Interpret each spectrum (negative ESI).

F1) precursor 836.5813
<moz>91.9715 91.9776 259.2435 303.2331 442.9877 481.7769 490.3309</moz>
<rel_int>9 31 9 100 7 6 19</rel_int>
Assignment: Fragment formulas: 490.3309 C25H49NO6P-, 303.2331 C20H31O2-, 259.2435 C19H31-. Likely formula C46H82NO7P ([M+HCOO]-, ion C47H83NO9P-). (p = 0.81). tR 8.7 min. Collision energy 27.5.

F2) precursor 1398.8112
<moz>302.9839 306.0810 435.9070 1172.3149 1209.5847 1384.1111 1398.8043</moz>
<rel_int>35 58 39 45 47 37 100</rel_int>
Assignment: Likely formula C67H121N3O27 ([M-H]-, ion C67H120N3O27-). A better scan would help confirm this. (p = 0.89). tR 8.7 min. Collision energy 27.5.
Chance of each structure for C67H121N3O27 [M-H]-: 0.40 CCCCCCCCCCCCCC=CC(O)C(COC1OC(CO)C(OC2OC(CO)C(OC3OC(CO)C(O)C(O)C3NC(C)=O)C(OC3(C(=O)O)CC(O)C(NC(=O)CO)C(C(O)C(O)CO)O3)C2O)C(O)C1O)NC(=O)CCCCCCCCCCCCCCCCC; 0.03 GM2 t18:0/18:1, CCCCCCCCC=CCCCCCCCC(=O)NC(COC1OC(CO)C(OC2OC(CO)C(OC3OC(CO)C(O)C(O)C3NC(C)=O)C(OC3(C(=O)O)CC(O)C(NC(C)=O)C(C(O)C(O)CO)O3)C2O)C(O)C1O)C(O)C(O)CCCCCCCCCCCCCC; 0.57 not listed

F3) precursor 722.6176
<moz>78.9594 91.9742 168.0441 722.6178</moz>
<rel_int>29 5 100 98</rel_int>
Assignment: Ranked ion formulas (unconfirmed): C39H85N3O6P- (score 0.35, explains 67%). tR 8.7 min. Collision energy 27.5.

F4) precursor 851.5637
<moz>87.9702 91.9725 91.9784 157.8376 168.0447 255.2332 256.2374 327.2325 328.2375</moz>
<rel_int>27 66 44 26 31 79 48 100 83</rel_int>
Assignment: Best ion formula, uncertain: C47H81NO10P-. The selected precursor is its M+1 isotope peak. tR 9.0 min. Collision energy 27.5.

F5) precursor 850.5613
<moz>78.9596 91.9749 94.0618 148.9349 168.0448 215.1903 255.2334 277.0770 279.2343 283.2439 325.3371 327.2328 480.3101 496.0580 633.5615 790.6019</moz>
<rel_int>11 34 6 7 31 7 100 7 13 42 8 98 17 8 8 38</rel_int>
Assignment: Probably PC 38:6, C46H80NO8P, as [M+HCOO]-. (p = 0.87). tR 9.0 min. Collision energy 27.5.

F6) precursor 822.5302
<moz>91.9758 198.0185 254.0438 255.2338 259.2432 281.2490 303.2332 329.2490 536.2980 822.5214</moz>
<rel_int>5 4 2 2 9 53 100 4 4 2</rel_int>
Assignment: Peaks explained: 536.2980 C25H47NO9P-, 303.2332 C20H31O2-, 281.2490 C18H33O2-, 259.2432 C19H31-. Probably PS 39:5, C45H78NO10P, as [M-H]-. (p = 0.85). tR 8.7 min. Collision energy 27.5.

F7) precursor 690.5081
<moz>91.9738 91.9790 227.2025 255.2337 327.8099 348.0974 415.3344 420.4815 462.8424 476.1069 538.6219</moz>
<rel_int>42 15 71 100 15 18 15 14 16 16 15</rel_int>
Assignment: Likely formula C37H74NO8P ([M-H]-, ion C37H73NO8P-). (p = 0.82). tR 8.6 min. Collision energy 27.5.
Chance of each structure for C37H74NO8P [M-H]-: 0.30 CCCCCCCCCCCCCCCC(=O)OCC(COP(=O)(O)OCCN(C)C)OC(=O)CCCCCCCCCCCCC; 0.24 CCCCCCCCCCCCCCCC(=O)OC(COC(=O)CCCCCCCCCCCCC)COP(=O)(O)OCCN(C)C; 0.04 CCCCCCCCCCCCCC(=O)OCC(COP(=O)(OCC)OCCN(C)C)OC(=O)CCCCCCCCCCCCC; 0.42 not listed

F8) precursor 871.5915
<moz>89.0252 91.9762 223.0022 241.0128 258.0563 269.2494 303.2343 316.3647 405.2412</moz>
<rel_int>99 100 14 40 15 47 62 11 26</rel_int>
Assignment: Best ion formula, uncertain: C48H85N2NaO8P-. Another ion of the same compound would help confirm this. (p = 0.64) The spectrum may be mixed. tR 8.9 min. Collision energy 27.5.

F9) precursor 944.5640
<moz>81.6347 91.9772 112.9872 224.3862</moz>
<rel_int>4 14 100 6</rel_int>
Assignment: Composition C50H84NNaO12P-; not identified further. Another ion of the same compound would help confirm this. (p = 0.98). tR 8.5 min. Collision energy 27.5.

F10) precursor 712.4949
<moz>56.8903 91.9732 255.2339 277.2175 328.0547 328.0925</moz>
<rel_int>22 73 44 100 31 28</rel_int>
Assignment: Probably PE 34:3, C39H72NO8P, as [M-H]-. tR 8.4 min. Collision energy 27.5.

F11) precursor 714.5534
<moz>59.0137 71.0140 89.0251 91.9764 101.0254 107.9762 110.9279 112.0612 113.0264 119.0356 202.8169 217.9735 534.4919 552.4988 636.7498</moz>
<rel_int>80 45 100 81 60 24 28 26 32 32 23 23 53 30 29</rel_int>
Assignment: Mass differences fit C6H12O6 to 534.4919. Likely formula C40H77NO9 ([M-H]-, ion C40H76NO9-). (p = 0.85). tR 8.5 min. Collision energy 27.5.

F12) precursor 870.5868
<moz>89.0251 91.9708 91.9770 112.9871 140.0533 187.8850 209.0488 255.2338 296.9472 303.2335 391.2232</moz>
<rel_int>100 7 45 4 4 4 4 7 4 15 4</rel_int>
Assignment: Best ion formula, uncertain: C47H85NO11P-. Another ion of the same compound would help confirm this. (p = 0.86). tR 8.8 min. Collision energy 27.5.

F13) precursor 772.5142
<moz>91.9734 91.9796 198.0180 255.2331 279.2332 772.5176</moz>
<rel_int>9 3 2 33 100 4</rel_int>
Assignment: Probably PS 35:2, C41H76NO10P, as [M-H]-. (p = 0.72). tR 8.9 min. Collision energy 27.5.

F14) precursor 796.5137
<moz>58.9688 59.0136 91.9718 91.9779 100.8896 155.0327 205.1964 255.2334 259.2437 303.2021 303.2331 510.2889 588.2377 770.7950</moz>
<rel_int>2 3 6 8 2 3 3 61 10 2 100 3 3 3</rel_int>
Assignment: Likely formula C43H76NO10P ([M-H]-, ion C43H75NO10P-). (p = 0.74). tR 8.5 min. Collision energy 27.5.

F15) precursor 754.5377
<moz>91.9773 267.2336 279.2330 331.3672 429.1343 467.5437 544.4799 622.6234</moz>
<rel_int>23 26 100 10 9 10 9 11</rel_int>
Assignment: Best ion formula, uncertain: C42H77NO8P-. (p = 0.76). tR 8.4 min. Collision energy 27.5.
Chance of each structure for C42H78NO8P [M-H]-: 0.11 CCCCCC=CCC=CCCCCCCCC(=O)OC(COC=CCCCCCCCCC(C)C)COP(=O)(O)OCCNC(=O)CCCCC; 0.03 PE-NMe(18:1(11Z)/18:2(9Z,12Z)), CCCCCC=CCC=CCCCCCCCC(=O)OC(COC(=O)CCCCCCCCCC=CCCCCCC)COP(=O)(O)OCCNC; 0.86 not listed

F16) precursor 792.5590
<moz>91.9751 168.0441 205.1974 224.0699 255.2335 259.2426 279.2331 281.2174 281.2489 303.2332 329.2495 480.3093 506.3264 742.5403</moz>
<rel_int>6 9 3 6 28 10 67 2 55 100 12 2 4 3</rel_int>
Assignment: [M-H]- of C45H80NO8P; a weak lead is PE-NMe2(20:4(8Z,11Z,14Z,17Z)/18:1(11Z)), CCC=CCC=CCC=CCC=CCCCCCCC(=O)OCC(COP(=O)(O)OCCN(C)C)OC(=O)CCCCCCCCCC=CCCCCCC or something close to it. (p = 0.52). tR 9.0 min. Collision energy 27.5.
Chance of each structure for C45H80NO8P [M-H]-: 0.10 PE-NMe2(20:4(8Z,11Z,14Z,17Z)/18:1(11Z)), CCC=CCC=CCC=CCC=CCCCCCCC(=O)OCC(COP(=O)(O)OCCN(C)C)OC(=O)CCCCCCCCCC=CCCCCCC; 0.08 PE-NMe2(18:1(11Z)/20:4(8Z,11Z,14Z,17Z)), CCC=CCC=CCC=CCC=CCCCCCCC(=O)OC(COC(=O)CCCCCCCCCC=CCCCCCC)COP(=O)(O)OCCN(C)C; 0.82 not listed

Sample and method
Source: Mus musculus
Acquired on: Thermo Q Exactive Orbitrap
This injection: treatment: vehicle; medium: control diet; material: blood plasma; sample source: Plasma
Title: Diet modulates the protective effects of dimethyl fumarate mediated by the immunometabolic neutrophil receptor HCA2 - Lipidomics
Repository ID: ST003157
